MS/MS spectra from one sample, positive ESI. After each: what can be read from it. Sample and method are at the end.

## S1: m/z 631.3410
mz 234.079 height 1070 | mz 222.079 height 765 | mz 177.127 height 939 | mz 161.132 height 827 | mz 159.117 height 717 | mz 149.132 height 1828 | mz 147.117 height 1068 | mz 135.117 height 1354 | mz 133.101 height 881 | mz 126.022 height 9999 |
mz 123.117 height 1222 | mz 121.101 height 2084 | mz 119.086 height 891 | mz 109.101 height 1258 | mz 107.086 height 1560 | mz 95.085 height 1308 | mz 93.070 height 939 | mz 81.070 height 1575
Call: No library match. No formula scored well. Low-mass fragments fit 161.132 C12H17+, 159.117 C12H15+, 149.132 C11H17+, 147.117 C11H15+, 135.117 C10H15+, 133.101 C10H13+, 123.117 C9H15+, 121.101 C9H13+, 119.086 C9H11+, 109.101 C8H13+, 107.086 C8H11+, 95.085 C7H11+, 93.070 C7H9+, 81.070 C6H9+. Observed at 5.9 min.

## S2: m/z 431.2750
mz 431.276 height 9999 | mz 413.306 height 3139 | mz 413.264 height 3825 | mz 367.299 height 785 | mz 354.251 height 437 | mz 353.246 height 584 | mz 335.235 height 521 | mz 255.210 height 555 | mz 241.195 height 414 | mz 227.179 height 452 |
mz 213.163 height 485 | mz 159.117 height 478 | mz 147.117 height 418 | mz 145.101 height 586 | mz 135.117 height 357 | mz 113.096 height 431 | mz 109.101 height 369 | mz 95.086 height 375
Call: Ion formula probably C24H40NaO5+. Observed at 5.9 min.

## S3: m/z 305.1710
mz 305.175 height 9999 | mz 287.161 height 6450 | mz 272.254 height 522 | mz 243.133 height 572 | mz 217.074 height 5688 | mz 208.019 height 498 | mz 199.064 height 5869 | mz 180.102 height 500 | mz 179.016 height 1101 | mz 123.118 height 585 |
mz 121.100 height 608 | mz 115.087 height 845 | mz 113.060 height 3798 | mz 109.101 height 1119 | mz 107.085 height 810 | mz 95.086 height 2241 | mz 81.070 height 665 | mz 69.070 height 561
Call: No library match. No formula scored well. Losses from the precursor: H2O to 287.161. Low-mass fragments fit 113.060 C6H9O2+, 109.101 C8H13+, 107.085 C8H11+, 95.086 C7H11+, 81.070 C6H9+, 69.070 C5H9+. Observed at 5.9 min.

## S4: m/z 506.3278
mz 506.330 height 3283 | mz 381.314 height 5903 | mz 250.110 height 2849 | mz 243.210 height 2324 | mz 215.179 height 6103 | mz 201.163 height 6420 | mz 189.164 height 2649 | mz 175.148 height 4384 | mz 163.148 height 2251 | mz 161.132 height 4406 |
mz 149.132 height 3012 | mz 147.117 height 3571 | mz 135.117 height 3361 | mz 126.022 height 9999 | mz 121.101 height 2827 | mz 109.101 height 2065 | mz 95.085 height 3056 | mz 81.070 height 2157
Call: Tentatively 3alpha,7alpha-dihydroxy-5beta-cholestan-26-oyl taurine, CC(CCCC(C)C1CCC2C3C(O)CC4CC(O)CCC4(C)C3CCC12C)C(=O)NCCS(=O)(=O)O or a related isomer (C29H51NO6S, [M+H-2H2O]+). Likely class: Steroids and steroid derivatives. Observed at 6.0 min.
Ranked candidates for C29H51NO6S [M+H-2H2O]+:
  3alpha,7alpha-dihydroxy-5beta-cholestan-26-oyl taurine, CC(CCCC(C)C1CCC2C3C(O)CC4CC(O)CCC4(C)C3CCC12C)C(=O)NCCS(=O)(=O)O: 48%
  other: 52%
Assigned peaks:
  81.070: C6H9+
  95.085: C7H11+
  109.101: C8H13+
  121.101: C9H13+
  126.022: C2H8NO3S+
  135.117: C10H15+
  147.117: C11H15+
  149.132: C11H17+
  161.132: C12H17+
  163.148: C12H19+
  175.148: C13H19+
  189.164: C14H21+
  201.163: C15H21+
  215.179: C16H23+
  243.210: C18H27+
  250.110: C10H20NO4S+
  381.314: C27H41O+ (C2H7NO3S lost)
  506.330: precursor

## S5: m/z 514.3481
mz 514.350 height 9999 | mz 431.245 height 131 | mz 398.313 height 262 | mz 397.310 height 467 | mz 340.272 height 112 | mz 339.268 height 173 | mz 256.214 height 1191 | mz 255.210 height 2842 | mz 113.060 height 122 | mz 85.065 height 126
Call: Tentatively Val-DCA, CC(C)C(NC(=O)CCC(C)C1CCC2C3CCC4CC(O)CCC4(C)C3CC(O)C12C)C(=O)O or a related isomer (C29H49NO5, [M+Na]+). Likely class: Steroids and steroid derivatives. This ion alone may not settle the call. Observed at 6.0 min.
Assigned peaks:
  85.065: C5H9O+
  113.060: C6H9O2+
  255.210: C19H27+
  339.268: C24H35O+ (C5H14NNaO4 lost)
  397.310: C27H41O2+ (C2H8NNaO3 lost)
  514.350: precursor

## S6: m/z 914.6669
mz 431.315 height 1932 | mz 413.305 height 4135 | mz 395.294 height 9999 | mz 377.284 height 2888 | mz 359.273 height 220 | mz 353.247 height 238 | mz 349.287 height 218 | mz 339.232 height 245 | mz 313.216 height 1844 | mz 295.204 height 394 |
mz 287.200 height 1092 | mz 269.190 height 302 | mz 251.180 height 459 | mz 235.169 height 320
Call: Ion C54H92NO10+, likely [2M+NH4]+ of C27H44O5; structure open. This ion alone may not settle the call. Observed at 6.3 min.
Assigned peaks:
  251.180: C19H23+
  287.200: C19H27O2+
  313.216: C21H29O2+
  377.284: C27H37O+
  395.294: C27H39O2+
  413.305: C27H41O3+
  431.315: C27H43O4+

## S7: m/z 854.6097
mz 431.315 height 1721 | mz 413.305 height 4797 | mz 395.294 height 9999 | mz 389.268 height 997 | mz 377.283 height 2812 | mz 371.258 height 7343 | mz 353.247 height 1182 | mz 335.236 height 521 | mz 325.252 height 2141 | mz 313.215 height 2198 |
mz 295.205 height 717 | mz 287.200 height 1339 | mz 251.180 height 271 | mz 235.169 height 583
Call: Ion formula probably C51H84NO9+. This ion alone may not settle the call. Observed at 6.3 min.
Assigned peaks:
  235.169: C15H23O2+
  287.200: C19H27O2+
  295.205: C21H27O+
  313.215: C21H29O2+
  325.252: C23H33O+
  335.236: C24H31O+
  353.247: C24H33O2+
  371.258: C24H35O3+
  377.283: C27H37O+
  389.268: C24H37O4+
  395.294: C27H39O2+
  413.305: C27H41O3+
  431.315: C27H43O4+

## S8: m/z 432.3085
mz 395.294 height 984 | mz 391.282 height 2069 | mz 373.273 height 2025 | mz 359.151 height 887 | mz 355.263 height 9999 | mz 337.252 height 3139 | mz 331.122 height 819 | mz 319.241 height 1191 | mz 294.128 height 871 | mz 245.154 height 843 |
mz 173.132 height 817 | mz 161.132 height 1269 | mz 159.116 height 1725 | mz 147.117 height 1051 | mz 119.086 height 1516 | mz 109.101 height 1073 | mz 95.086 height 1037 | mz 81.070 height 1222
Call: Ion formula probably C26H42NO4+. Observed at 6.4 min.
Assigned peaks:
  81.070: C6H9+
  95.086: C7H11+
  109.101: C8H13+
  119.086: C9H11+
  147.117: C11H15+
  159.116: C12H15+
  161.132: C12H17+
  173.132: C13H17+
  245.154: C16H21O2+ (C10H21NO2 lost)
  319.241: C24H31+ (C2H11NO4 lost)
  337.252: C24H33O+ (C2H9NO3 lost)
  355.263: C24H35O2+ (C2H7NO2 lost)
  373.273: C24H37O3+ (C2H5NO lost)

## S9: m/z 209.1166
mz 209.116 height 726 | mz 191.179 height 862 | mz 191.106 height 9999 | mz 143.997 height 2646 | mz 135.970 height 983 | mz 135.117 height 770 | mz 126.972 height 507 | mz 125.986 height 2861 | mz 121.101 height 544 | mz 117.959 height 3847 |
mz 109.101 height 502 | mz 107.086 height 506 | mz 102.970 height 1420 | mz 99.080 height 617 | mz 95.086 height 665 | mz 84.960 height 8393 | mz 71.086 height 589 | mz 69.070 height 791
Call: Ion formula probably C12H17O3+. Some main peaks are unassigned, so the spectrum may be mixed. Observed at 6.4 min.

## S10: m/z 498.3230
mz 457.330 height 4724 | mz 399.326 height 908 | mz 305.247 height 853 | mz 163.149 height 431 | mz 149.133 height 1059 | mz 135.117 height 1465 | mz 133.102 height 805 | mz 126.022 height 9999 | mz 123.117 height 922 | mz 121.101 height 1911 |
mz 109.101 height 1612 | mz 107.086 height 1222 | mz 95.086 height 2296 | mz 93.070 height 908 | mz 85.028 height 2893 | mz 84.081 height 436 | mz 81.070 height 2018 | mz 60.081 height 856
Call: Ion C27H48NO5S+, likely [M+H]+ of C27H47NO5S; structure open. Observed at 6.5 min.
Ranked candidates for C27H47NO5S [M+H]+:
  CC(CC(C)C1CCC2C3CCC4CC(O)CCC4(C)C3CCC12C)C(=O)NCCS(=O)(=O)O: 9%
  COC1CCC2(C)C(CCC3C2CCC2(C)C(C(C)CCC(=O)NCCS(=O)(=O)O)CCC32)C1 (in silico): 4%
  CC(CCCC(=O)NCCS(=O)(=O)O)C1CCC2C3CCC4CC(O)CCC4(C)C3CCC12C (in silico): 4%
  other: 83%
Assigned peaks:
  60.081: C3H10N+
  81.070: C6H9+
  84.081: C5H10N+
  85.028: C4H5O2+
  93.070: C7H9+
  95.086: C7H11+
  107.086: C8H11+
  109.101: C8H13+
  121.101: C9H13+
  123.117: C9H15+
  126.022: C2H8NO3S+
  133.102: C10H13+
  135.117: C10H15+
  149.133: C11H17+
  163.149: C12H19+
  305.247: C20H33O2+ (C7H15NO3S lost)
  399.326: C27H43O2+ (H5NO3S lost)

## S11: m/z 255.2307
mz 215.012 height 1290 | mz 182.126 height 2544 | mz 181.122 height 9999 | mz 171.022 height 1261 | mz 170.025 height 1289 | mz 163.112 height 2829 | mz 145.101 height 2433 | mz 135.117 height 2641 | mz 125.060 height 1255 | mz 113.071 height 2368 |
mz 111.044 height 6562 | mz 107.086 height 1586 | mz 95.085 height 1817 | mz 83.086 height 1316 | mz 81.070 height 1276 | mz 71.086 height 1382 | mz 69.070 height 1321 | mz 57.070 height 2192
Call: Composition C16H31O2+; not identified further. Observed at 6.6 min.

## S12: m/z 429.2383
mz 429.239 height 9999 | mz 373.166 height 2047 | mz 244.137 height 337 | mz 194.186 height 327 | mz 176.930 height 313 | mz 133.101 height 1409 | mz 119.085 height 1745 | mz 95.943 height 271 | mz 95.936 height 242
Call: Composition C24H38KO4+; not identified further. This ion alone may not settle the call. Observed at 6.7 min.

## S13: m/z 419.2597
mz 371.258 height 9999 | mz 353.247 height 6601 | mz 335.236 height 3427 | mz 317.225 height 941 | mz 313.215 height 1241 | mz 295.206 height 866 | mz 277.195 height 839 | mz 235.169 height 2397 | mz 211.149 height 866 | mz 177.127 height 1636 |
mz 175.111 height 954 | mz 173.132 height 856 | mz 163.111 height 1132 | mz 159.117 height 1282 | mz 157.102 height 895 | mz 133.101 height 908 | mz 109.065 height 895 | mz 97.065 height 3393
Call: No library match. Ranked ion formulas (unconfirmed): C25H39O3S+ (score 0.89, explains 96%). Assuming C25H39O3S+: peaks explained: 371.258 C24H35O3+, 353.247 C24H33O2+, 335.236 C24H31O+, 317.225 C24H29+, 313.215 C21H29O2+, 295.206 C21H27O+, 235.169 C15H23O2+, 211.149 C16H19+, 177.127 C12H17O+, 175.111 C12H15O+, 173.132 C13H17+, 163.111 C11H15O+, 159.117 C12H15+, 157.102 C12H13+, 133.101 C10H13+, 109.065 C7H9O+, 97.065 C6H9O+. Losses from the precursor: CH4S to 371.258. Observed at 6.9 min.

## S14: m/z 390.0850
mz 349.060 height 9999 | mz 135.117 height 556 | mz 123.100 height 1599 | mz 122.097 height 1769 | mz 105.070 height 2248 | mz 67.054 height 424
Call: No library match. No formula scored well. Low-mass fragments fit 135.117 C10H15+, 122.097 C8H12N+, 105.070 C8H9+. Observed at 7.0 min.

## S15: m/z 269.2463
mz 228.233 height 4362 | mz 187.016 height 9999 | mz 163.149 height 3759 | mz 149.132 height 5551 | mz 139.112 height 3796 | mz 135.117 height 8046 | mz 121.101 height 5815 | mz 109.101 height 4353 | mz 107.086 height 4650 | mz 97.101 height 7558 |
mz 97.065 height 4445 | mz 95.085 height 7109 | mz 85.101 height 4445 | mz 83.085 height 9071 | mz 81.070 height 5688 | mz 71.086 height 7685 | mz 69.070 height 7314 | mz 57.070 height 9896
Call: Composition C17H33O2+; not identified further. Likely class: Fatty Acyls. Observed at 7.4 min.
Ranked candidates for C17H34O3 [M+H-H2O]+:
  methyl 7-hydroxyhexadecanoate, CCCCCCCCCC(O)CCCCCC(=O)OC: 7%
  methyl 10-hydroxyhexadecanoate, CCCCCCC(O)CCCCCCCCC(=O)OC: 7%
  methyl 8-hydroxyhexadecanoate, CCCCCCCCC(O)CCCCCCC(=O)OC: 6%
  methyl 6-hydroxyhexadecanoate, CCCCCCCCCCC(O)CCCCC(=O)OC: 5%
  methyl 9-hydroxyhexadecanoate, CCCCCCCC(O)CCCCCCCC(=O)OC: 3%
  other: 72%
Assigned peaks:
  57.070: C4H9+
  69.070: C5H9+
  71.086: C5H11+ (C12H22O2 lost)
  81.070: C6H9+ (C11H24O2 lost)
  83.085: C6H11+ (C11H22O2 lost)
  85.101: C6H13+ (C11H20O2 lost)
  95.085: C7H11+ (C10H22O2 lost)
  97.065: C6H9O+ (C11H24O lost)
  97.101: C7H13+ (C10H20O2 lost)
  107.086: C8H11+ (C9H22O2 lost)
  109.101: C8H13+ (C9H20O2 lost)
  121.101: C9H13+ (C8H20O2 lost)
  135.117: C10H15+ (C7H18O2 lost)
  139.112: C9H15O+ (C8H18O lost)

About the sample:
Source: Panthera tigris
Instrument: Q Exactive
Preparation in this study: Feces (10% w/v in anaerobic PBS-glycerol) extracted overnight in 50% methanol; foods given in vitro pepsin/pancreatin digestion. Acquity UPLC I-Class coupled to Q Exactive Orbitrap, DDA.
Method: LC-MS/MS, Q Exactive, DDA
Extract: 50% methanol
Material: feces
Data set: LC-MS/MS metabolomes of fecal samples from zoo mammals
